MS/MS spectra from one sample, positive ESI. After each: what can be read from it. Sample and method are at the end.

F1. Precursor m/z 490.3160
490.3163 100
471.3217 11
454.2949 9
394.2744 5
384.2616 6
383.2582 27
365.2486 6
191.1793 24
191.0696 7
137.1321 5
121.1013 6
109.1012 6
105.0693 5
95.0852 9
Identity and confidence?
Precursor loses 2 H2O to 454.2949. Fragments with one fitting formula: 137.1321 C10H17+, 121.1013 C9H13+, 109.1012 C8H13+, 105.0693 C8H9+, 95.0852 C7H11+. No confident formula. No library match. It comes off at 7.6 min.

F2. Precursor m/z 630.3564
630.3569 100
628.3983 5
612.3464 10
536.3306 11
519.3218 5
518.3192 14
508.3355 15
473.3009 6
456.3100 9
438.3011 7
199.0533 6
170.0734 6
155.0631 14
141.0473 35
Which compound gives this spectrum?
Precursor loses H2O to 612.3464. Candidate ion formulas, none certain: C35H53NO7P+ (96% of fragment height). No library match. It comes off at 7.9 min.

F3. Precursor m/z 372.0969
372.0972 100 C21H14N3O4+ precursor
355.0897 4
354.0862 20 C21H12N3O3+ (loss of H2O)
344.1028 5 C20H14N3O3+ (loss of CO)
327.0949 19
326.0911 79 C20H12N3O2+ (loss of CH2O2)
300.0757 2
299.0986 9
298.0966 41 C19H12N3O+ (loss of C2H2O3)
297.0892 2
271.0864 4 C18H11N2O+
227.0443 8 C12H7N2O3+
199.0493 8 C11H7N2O2+
171.0541 3 C10H7N2O+
Best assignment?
[M+H]+ of C21H13N3O4; a weak lead is O=C(O)c1cc2c([nH]c3ccc(O)cc32)c(C(=O)c2c[nH]c3ccccc23)n1 or something close to it. Confidence 0.52. It comes off at 7.4 min.
Chance of each structure for C21H13N3O4 [M+H]+: O=C(O)c1cc2c([nH]c3ccc(O)cc32)c(C(=O)c2c[nH]c3ccccc23)n1 0.36; something else 0.64

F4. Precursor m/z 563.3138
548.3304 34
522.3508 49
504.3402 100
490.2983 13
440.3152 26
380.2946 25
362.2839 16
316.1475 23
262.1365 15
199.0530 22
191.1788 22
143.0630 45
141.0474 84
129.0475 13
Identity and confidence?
No confident formula. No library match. It comes off at 8.1 min.

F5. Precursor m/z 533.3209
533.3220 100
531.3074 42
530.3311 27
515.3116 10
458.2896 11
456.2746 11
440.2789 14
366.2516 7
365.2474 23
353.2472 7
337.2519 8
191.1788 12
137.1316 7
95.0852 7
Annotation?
Precursor loses H2O to 515.3116, C2H5NO2 to 458.2896. Fragments with one fitting formula: 95.0852 C7H11+. No confident formula. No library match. It comes off at 7.7 min.

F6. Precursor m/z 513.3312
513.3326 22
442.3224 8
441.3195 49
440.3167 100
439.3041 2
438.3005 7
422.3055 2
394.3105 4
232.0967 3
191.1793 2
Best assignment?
Candidate ion formulas, none certain: C30H45N2O5+ (91% of fragment height). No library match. It comes off at 8.0 min.

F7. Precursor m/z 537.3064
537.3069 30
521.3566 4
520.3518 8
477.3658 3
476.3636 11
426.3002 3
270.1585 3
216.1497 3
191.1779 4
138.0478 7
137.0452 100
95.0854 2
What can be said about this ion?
Candidate ion formulas, none certain: C24H50NaO9S+ (68% of fragment height). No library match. It comes off at 8.0 min.

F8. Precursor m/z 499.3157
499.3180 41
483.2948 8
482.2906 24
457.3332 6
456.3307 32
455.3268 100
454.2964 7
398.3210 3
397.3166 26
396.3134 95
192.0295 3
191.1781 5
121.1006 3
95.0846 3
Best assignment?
Precursor loses NH3 to 482.2906, CO2 to 455.3268. No confident formula. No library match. It comes off at 7.8 min.

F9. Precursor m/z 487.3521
485.3412 20
484.3416 20
472.3055 7
458.2924 14
457.3145 29
456.3110 100 C28H42NO4+ (loss of CH5N)
441.3194 10
440.3155 32 C28H42NO3+ (loss of CH5NO)
365.2484 9
196.0613 5 C9H10NO4+
194.0809 6 C10H12NO3+
191.1784 11
166.0497 11 C8H8NO3+
109.1005 6 C8H13+
Which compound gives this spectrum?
Ion formula probably C29H47N2O4+. Confidence 0.81. It comes off at 8.1 min.

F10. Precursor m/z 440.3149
440.3151 100 C28H42NO3+ precursor
438.3729 26
438.3004 28
422.3053 8 C28H40NO2+ (loss of H2O)
234.1124 25 C13H16NO3+
232.1697 9 C15H22NO+
220.1329 7 C13H18NO2+
206.1170 8 C12H16NO2+
204.1010 7 C12H14NO2+
192.1014 7 C11H14NO2+
191.1788 13
180.1017 16 C10H14NO2+
178.0858 13 C10H12NO2+
152.0702 13 C8H10NO2+
What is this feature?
Ion formula probably C28H42NO3+. Confidence 0.63. It comes off at 7.9 min.

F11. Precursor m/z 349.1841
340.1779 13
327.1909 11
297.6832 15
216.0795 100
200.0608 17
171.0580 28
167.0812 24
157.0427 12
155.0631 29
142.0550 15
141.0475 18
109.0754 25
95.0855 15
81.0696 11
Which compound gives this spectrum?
Fragments with one fitting formula: 95.0855 C7H11+, 81.0696 C6H9+. No confident formula. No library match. It comes off at 7.5 min.

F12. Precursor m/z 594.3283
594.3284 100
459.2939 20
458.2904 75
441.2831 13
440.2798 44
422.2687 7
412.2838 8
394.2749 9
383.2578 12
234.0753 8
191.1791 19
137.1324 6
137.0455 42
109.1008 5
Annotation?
Candidate ion formulas, none certain: C31H48NO10+ (97% of fragment height). If C31H48NO10+: main product ions: 458.2904 C27H40NO5+, 440.2798 C27H38NO4+, 412.2838 C26H38NO3+, 394.2749 C26H36NO2+, 383.2578 C25H35O3+, 234.0753 C12H12NO4+, 137.1324 C10H17+, 137.0455 C4H9O5+, 109.1008 C8H13+. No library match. It comes off at 7.9 min.

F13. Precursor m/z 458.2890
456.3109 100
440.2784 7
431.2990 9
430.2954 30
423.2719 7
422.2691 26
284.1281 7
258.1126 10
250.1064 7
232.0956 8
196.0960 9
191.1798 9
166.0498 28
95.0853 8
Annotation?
Ion formula probably C27H40NO5+. It comes off at 7.4 min.

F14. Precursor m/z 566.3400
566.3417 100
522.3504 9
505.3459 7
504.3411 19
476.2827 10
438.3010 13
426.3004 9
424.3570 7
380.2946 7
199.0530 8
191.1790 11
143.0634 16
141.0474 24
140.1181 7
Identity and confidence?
Precursor loses CO2 to 522.3504. No confident formula. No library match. It comes off at 7.7 min.

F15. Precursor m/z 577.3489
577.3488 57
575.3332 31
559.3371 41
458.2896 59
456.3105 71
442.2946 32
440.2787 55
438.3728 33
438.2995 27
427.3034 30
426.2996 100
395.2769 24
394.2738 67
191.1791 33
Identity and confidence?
Precursor loses H2O to 559.3371. Candidate ion formulas, none certain: C31H49N2O8+ (93% of fragment height). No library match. It comes off at 7.9 min.

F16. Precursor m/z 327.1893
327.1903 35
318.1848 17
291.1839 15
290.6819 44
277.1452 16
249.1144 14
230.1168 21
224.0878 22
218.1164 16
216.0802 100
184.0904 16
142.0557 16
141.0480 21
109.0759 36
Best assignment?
Fragments with one fitting formula: 109.0759 C6H9N2+. No confident formula. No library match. It comes off at 7.7 min.

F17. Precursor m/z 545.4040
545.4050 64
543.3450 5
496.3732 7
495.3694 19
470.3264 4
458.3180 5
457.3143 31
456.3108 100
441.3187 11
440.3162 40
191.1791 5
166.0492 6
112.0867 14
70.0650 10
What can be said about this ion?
Fragments with one fitting formula: 70.0650 C4H8N+. Candidate ion formulas, none certain: C31H53N4O4+ (87% of fragment height). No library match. It comes off at 8.1 min.

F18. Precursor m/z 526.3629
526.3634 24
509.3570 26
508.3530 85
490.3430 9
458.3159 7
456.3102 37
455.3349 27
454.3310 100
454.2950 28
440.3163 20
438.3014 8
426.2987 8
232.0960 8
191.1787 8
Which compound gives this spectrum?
Precursor loses H2O to 508.3530. Candidate ion formulas, none certain: C31H48N3O4+ (97% of fragment height). If right, neutral C31H47N3O4, [M+H]+. If C31H48N3O4+: assigned ions: 508.3530 C31H46N3O3+, 490.3430 C31H44N3O2+, 456.3102 C28H42NO4+, 454.3310 C29H44NO3+, 454.2950 C28H40NO4+, 440.3163 C28H42NO3+, 438.3014 C28H40NO3+, 426.2987 C27H40NO3+, 232.0960 C13H14NO3+. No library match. It comes off at 8.0 min.

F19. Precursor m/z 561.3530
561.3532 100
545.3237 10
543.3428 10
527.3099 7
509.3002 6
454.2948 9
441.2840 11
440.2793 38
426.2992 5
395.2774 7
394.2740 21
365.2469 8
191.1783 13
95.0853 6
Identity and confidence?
Precursor loses H2O to 543.3428. Candidate ion formulas, none certain: C31H49N2O7+ (100% of fragment height). If right, neutral C31H48N2O7, [M+H]+. If C31H49N2O7+: fragments: 545.3237 C30H45N2O7+, 543.3428 C31H47N2O6+, 527.3099 C30H43N2O6+, 509.3002 C30H41N2O5+, 454.2948 C28H40NO4+, 440.2793 C27H38NO4+, 426.2992 C27H40NO3+, 394.2740 C26H36NO2+, 365.2469 C25H33O2+, 95.0853 C7H11+. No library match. It comes off at 7.5 min.

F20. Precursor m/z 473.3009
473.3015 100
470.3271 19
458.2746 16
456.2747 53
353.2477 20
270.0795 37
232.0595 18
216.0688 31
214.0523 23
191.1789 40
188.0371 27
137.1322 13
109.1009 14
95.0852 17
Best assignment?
Precursor loses NH3 to 456.2747. Fragments with one fitting formula: 137.1322 C10H17+, 109.1009 C8H13+, 95.0852 C7H11+. No confident formula. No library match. It comes off at 7.5 min.

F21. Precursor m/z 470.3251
470.3258 100 C29H44NO4+ precursor
468.3101 19
441.3189 5
440.3157 21 C28H42NO3+ (loss of CH2O)
422.3047 9 C28H40NO2+ (loss of CH4O2)
284.1635 5 C18H22NO2+
234.1118 19 C13H16NO3+
206.1168 5 C12H16NO2+
192.1012 7 C11H14NO2+
191.1787 10
180.1010 16 C10H14NO2+
178.0854 15 C10H12NO2+
166.0857 12 C9H12NO2+
152.0699 12 C8H10NO2+
Annotation?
Ion formula probably C29H44NO4+. Confidence 0.61. It comes off at 8.0 min.

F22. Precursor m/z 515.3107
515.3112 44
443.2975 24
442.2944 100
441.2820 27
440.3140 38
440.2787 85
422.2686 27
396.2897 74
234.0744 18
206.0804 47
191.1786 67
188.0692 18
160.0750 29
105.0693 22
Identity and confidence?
Precursor loses C2H5NO2 to 440.2787. Fragments with one fitting formula: 105.0693 C8H9+. No confident formula. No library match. It comes off at 7.5 min.

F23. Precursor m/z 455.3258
455.3262 100 C28H43N2O3+ precursor
439.3033 5
438.3000 16 C28H40NO3+ (loss of NH3)
420.2894 6 C28H38NO2+ (loss of H2O + NH3)
382.3097 12 C26H40NO+ (loss of C2H3NO2)
249.1232 6 C13H17N2O3+
232.0962 11 C13H14NO3+
220.0962 5 C12H14NO3+
191.1790 9
166.0858 9 C9H12NO2+
166.0491 22 C8H8NO3+
164.0703 5 C9H10NO2+
138.0543 6 C7H8NO2+
95.0852 5 C7H11+
Identity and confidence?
Likely formula C28H42N2O3 ([M+H]+, ion C28H43N2O3+). Confidence 0.82. It comes off at 8.0 min.

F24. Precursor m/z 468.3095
468.3105 100 C29H42NO4+ precursor
409.2933 6
408.2895 23 C27H38NO2+ (loss of C2H4O2)
284.1643 6 C18H22NO2+
270.1489 13 C17H20NO2+
230.1166 5 C14H16NO2+
204.1012 10 C12H14NO2+
191.1790 12
178.0857 15 C10H12NO2+
166.0858 38 C9H12NO2+
164.0700 28 C9H10NO2+
152.0700 21 C8H10NO2+
138.0545 10 C7H8NO2+
95.0851 7 C7H11+
Best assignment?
Likely formula C29H41NO4 ([M+H]+, ion C29H42NO4+). Confidence 0.76. It comes off at 7.8 min.

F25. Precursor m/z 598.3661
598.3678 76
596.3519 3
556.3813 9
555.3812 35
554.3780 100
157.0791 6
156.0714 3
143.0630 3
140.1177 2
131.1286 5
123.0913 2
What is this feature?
Precursor loses CO2 to 554.3780. Fragments with one fitting formula: 131.1286 C5H15N4+. No confident formula. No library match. It comes off at 8.2 min.

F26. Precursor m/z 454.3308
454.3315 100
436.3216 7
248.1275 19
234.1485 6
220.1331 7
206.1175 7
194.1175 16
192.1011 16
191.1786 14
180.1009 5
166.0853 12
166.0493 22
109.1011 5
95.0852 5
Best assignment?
Precursor loses H2O to 436.3216. Candidate ion formulas, none certain: C29H44NO3+ (96% of fragment height). If C29H44NO3+: assigned ions: 436.3216 C29H42NO2+, 248.1275 C14H18NO3+, 234.1485 C14H20NO2+, 220.1331 C13H18NO2+, 206.1175 C12H16NO2+, 194.1175 C11H16NO2+, 192.1011 C11H14NO2+, 180.1009 C10H14NO2+, 166.0853 C9H12NO2+, 166.0493 C8H8NO3+, 109.1011 C8H13+, 95.0852 C7H11+. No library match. It comes off at 7.9 min.

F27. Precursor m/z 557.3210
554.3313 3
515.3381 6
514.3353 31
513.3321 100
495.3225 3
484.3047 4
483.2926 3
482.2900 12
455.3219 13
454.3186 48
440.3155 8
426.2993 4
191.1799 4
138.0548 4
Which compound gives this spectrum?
Precursor loses CO2 to 513.3321, C2H5NO2 to 482.2900. No confident formula. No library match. It comes off at 7.8 min.

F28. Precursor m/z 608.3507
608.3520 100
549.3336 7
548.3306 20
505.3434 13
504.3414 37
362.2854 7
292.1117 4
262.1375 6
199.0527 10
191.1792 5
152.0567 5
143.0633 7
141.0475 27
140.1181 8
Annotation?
Precursor loses C2H4O2 to 548.3306. No confident formula. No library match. It comes off at 7.7 min.

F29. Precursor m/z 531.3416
513.3329 5 C30H45N2O5+ (loss of H2O)
458.3176 5
457.3144 31
456.3108 100 C28H42NO4+ (loss of C2H5NO2)
454.2957 5 C28H40NO4+ (loss of C2H7NO2)
441.3203 4
440.3162 11 C28H42NO3+ (loss of C2H5NO3)
438.3006 5 C28H40NO3+ (loss of C2H7NO3)
232.0965 5 C13H14NO3+
166.0495 7 C8H8NO3+
Identity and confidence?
Ion formula probably C30H47N2O6+. Confidence 0.58. It comes off at 8.0 min.

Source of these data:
Source: Hyrtios (sponge)
Material: frozen sponge tissue
Extract: dichloromethane-methanol (1:1)
Setting: Solomon Islands
Method: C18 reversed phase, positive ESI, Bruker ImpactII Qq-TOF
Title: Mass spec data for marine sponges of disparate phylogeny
